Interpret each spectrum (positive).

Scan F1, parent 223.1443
223.1443 1.000 C12H19N2O2+ precursor;
123.0916 0.937 C7H11N2+;
101.0597 0.736 C5H9O2+;
55.0547 0.330 C4H7+;
83.0493 0.150 C5H7O+;
165.1023 0.104 C9H13N2O+ loss of C3H6O;
124.0952 0.069;
59.0496 0.051 C3H7O+;
102.0630 0.045
Call: Best ion formula, uncertain: C12H19N2O2+. Confidence 0.84. Elutes at 0.6 min.

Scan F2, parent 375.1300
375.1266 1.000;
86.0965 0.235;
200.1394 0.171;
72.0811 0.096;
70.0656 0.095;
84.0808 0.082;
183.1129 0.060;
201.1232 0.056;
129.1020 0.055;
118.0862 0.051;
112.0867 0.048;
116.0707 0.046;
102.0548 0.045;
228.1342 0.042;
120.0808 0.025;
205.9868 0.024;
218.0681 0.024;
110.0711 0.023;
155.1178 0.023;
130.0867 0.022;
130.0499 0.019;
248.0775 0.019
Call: Small ions: 130.0499 C5H8NO3+, 120.0808 C8H10N+, 118.0862 C5H12NO2+, 116.0707 C5H10NO2+, 102.0548 C4H8NO2+, 86.0965 C5H12N+, 84.0808 C5H10N+, 72.0811 C4H10N+, 70.0656 C4H8N+. Ranked ion formulas (unconfirmed): C17H19N4O6+, score 0.39. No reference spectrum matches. Elutes at 0.6 min.

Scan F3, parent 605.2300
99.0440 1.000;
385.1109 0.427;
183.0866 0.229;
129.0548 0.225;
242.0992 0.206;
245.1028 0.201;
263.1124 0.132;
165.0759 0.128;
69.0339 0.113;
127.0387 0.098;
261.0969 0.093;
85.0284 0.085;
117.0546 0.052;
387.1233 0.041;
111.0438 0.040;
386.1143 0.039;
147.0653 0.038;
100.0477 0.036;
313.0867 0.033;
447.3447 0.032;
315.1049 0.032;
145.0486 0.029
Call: Small ions: 117.0546 C5H9O3+, 85.0284 C4H5O2+. Formula: undetermined. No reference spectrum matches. Elutes at 0.6 min.

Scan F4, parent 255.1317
255.1327 1.000 C12H19N2O4+ precursor;
123.0916 0.344 C7H11N2+;
209.1284 0.196 C11H17N2O2+ loss of CH2O2;
196.0954 0.169 C10H14NO3+ loss of C2H5NO;
156.0655 0.128 C7H10NO3+ loss of C5H9NO;
138.0548 0.122 C7H8NO2+;
195.1128 0.113 C10H15N2O2+ loss of C2H4O2;
140.0817 0.080;
101.0598 0.073 C5H9O2+;
81.0336 0.071 C5H5O+;
69.0338 0.067 C4H5O+;
70.0654 0.061 C4H8N+;
111.0441 0.059 C6H7O2+;
55.0548 0.058 C4H7+;
83.0494 0.051 C5H7O+;
150.0912 0.049 C9H12NO+;
129.0547 0.046 C6H9O3+;
84.0809 0.041 C5H10N+;
213.9228 0.039;
114.1027 0.037;
60.0561 0.037;
85.0285 0.036 C4H5O2+
Call: Best ion formula, uncertain: C12H19N2O4+. A better scan would help confirm this. Confidence 0.58. Elutes at 0.6 min.

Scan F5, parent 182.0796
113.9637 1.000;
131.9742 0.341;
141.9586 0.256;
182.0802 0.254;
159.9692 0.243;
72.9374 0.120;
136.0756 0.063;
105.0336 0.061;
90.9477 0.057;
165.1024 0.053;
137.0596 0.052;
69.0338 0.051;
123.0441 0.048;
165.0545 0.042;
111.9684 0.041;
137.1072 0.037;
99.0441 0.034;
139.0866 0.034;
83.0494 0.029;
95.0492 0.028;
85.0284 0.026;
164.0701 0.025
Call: Best ion formula, uncertain: C9H12NO3+. A better scan would help confirm this. Much of the strong signal is not assigned to this ion. Elutes at 0.6 min.

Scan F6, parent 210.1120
210.1124 1.000 C11H16NO3+ precursor;
110.0601 0.777 C6H8NO+;
101.0597 0.380 C5H9O2+;
146.0600 0.339 C9H8NO+ loss of C2H8O2;
182.0673 0.310;
137.1072 0.276;
55.0547 0.217 C4H7+;
192.0652 0.202;
193.1093 0.138 C11H15NO2+•;
152.0706 0.121 C8H10NO2+ loss of C3H6O;
165.1391 0.110;
83.0493 0.108 C5H7O+;
123.0916 0.096;
164.0706 0.093 C9H10NO2+ loss of C2H6O;
105.0336 0.093 C7H5O+;
120.0807 0.083 C8H10N+ loss of C3H6O3;
72.0810 0.080 C4H10N+;
84.0809 0.063 C5H10N+;
149.0599 0.058 C9H9O2+ loss of C2H7NO;
111.0634 0.055;
154.0724 0.054;
192.1022 0.053 C11H14NO2+ loss of H2O
Call: Ion C11H16NO3+, likely [M+H]+ of C11H15NO3; structure open. Confidence 0.83. Elutes at 0.6 min.

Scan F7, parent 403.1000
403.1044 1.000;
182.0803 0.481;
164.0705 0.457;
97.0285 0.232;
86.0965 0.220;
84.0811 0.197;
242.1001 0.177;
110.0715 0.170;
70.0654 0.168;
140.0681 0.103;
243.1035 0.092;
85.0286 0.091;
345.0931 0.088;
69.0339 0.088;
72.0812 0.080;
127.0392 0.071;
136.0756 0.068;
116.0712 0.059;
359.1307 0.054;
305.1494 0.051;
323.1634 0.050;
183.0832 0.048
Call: Small ions: 116.0712 C5H10NO2+, 86.0965 C5H12N+, 85.0286 C4H5O2+, 84.0811 C5H10N+, 72.0812 C4H10N+, 70.0654 C4H8N+. Ranked ion formulas (unconfirmed): C12H21N4NaO8P+, score 0.09. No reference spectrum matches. Elutes at 0.6 min.

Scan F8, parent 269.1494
269.1491 1.000 C13H21N2O4+ precursor;
169.0972 0.245 C8H13N2O2+;
168.0655 0.170 C8H10NO3+;
69.0451 0.168 C3H5N2+;
101.0597 0.160 C5H9O2+;
55.0547 0.093 C4H7+;
121.0479 0.081;
120.0444 0.070 C7H6NO+;
203.9716 0.055;
223.9866 0.049;
241.9972 0.043;
83.0492 0.042 C5H7O+;
84.0810 0.039 C5H10N+;
153.0407 0.031;
70.0655 0.027 C4H8N+;
234.9543 0.025;
169.0694 0.023;
152.0700 0.022 C8H10NO2+;
72.0810 0.017 C4H10N+;
253.1667 0.017;
110.0711 0.016;
86.0964 0.016 C5H12N+
Call: Best ion formula, uncertain: C13H21N2O4+. Confidence 0.54. Elutes at 0.6 min.

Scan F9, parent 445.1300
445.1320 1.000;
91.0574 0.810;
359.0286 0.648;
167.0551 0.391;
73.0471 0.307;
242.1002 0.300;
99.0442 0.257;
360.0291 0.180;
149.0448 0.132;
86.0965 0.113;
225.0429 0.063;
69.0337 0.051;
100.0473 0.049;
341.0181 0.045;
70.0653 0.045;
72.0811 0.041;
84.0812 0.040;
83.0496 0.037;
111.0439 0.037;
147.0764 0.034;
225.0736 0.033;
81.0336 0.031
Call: Reads as metal adduct ion. Confidence 0.96. Elutes at 0.7 min.

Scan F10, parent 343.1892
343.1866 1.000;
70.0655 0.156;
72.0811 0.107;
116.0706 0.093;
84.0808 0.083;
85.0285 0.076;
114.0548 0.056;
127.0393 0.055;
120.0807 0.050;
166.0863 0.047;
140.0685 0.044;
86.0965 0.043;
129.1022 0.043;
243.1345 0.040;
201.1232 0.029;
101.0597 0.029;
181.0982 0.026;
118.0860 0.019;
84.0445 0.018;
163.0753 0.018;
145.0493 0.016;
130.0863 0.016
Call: Small ions: 120.0807 C8H10N+, 118.0860 C5H12NO2+, 116.0706 C5H10NO2+, 114.0548 C5H8NO2+, 86.0965 C5H12N+, 85.0285 C4H5O2+, 84.0808 C5H10N+, 84.0445 C4H6NO+, 72.0811 C4H10N+, 70.0655 C4H8N+. Formula: undetermined. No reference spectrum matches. Elutes at 0.6 min.

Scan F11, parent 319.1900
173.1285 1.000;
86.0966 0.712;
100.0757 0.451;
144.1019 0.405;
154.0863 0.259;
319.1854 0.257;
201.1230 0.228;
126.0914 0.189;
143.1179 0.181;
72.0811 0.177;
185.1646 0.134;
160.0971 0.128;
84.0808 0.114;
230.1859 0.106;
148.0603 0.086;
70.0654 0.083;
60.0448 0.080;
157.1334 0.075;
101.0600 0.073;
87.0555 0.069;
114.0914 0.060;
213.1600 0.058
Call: Small ions: 87.0555 C3H7N2O+, 86.0966 C5H12N+, 84.0808 C5H10N+, 72.0811 C4H10N+, 70.0654 C4H8N+, 60.0448 C2H6NO+. Formula: undetermined. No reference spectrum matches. Elutes at 0.6 min.

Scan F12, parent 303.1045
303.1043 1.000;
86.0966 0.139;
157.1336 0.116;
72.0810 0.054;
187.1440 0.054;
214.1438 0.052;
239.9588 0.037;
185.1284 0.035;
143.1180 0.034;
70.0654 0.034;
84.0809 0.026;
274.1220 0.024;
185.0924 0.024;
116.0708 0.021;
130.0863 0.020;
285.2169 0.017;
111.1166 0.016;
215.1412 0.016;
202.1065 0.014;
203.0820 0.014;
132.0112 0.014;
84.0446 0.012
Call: Small ions: 116.0708 C5H10NO2+, 86.0966 C5H12N+, 84.0809 C5H10N+, 84.0446 C4H6NO+, 72.0810 C4H10N+, 70.0654 C4H8N+. Formula: undetermined. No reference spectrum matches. Elutes at 0.6 min.

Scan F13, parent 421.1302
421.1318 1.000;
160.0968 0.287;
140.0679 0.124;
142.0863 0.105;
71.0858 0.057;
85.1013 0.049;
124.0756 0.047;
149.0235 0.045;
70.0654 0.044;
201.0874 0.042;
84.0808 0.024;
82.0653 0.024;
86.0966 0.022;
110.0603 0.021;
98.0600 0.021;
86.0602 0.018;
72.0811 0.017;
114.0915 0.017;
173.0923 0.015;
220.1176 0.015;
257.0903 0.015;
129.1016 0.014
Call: Small ions: 86.0966 C5H12N+, 86.0602 C4H8NO+, 85.1013 C6H13+, 84.0808 C5H10N+, 82.0653 C5H8N+, 72.0811 C4H10N+, 71.0858 C5H11+, 70.0654 C4H8N+. Formula: undetermined. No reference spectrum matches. Elutes at 0.6 min.

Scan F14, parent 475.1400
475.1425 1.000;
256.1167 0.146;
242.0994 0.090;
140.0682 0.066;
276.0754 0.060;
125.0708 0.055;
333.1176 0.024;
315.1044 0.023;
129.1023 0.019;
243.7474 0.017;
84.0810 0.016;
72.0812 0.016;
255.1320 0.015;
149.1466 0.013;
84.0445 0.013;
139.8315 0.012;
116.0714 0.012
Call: Small ions: 116.0714 C5H10NO2+, 84.0810 C5H10N+, 84.0445 C4H6NO+, 72.0812 C4H10N+. Formula: undetermined. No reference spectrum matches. Elutes at 0.6 min.

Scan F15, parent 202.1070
132.1019 1.000 C6H14NO2+ loss of C3H2O2;
86.0965 0.986 C5H12N+;
72.0811 0.581 C4H10N+;
202.1072 0.353 C9H16NO4+ precursor;
157.1334 0.315;
156.1383 0.166;
184.0969 0.148 C9H14NO3+ loss of H2O;
155.0703 0.111 C8H11O3+ loss of CH5NO;
142.0863 0.111 C7H12NO2+ loss of C2H4O2;
116.0342 0.095 C4H6NO3+ loss of C5H10O;
124.0758 0.080 C7H10NO+ loss of C2H6O3;
111.0441 0.075 C6H7O2+ loss of C3H9NO2;
95.0491 0.073 C6H7O+;
103.0389 0.061 C4H7O3+ loss of C5H9NO;
138.0914 0.061 C8H12NO+ loss of CH2O2 + H2O;
160.0966 0.059 C7H14NO3+ loss of C2H2O;
99.0440 0.058 C5H7O2+;
104.0704 0.055 C4H10NO2+ loss of C5H6O2;
98.0238 0.054 C4H4NO2+;
69.0703 0.053 C5H9+;
83.0493 0.048 C5H7O+;
109.0287 0.047 C6H5O2+ loss of C3H11NO2
Call: Ion C9H16NO4+, likely [M+H]+ of C9H15NO4; structure open. Confidence 0.73. Elutes at 0.6 min.

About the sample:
Organism: Rattus norvegicus
Mass spectrometer: Q Exactive
Material: feces
Study: ONR RatStudy
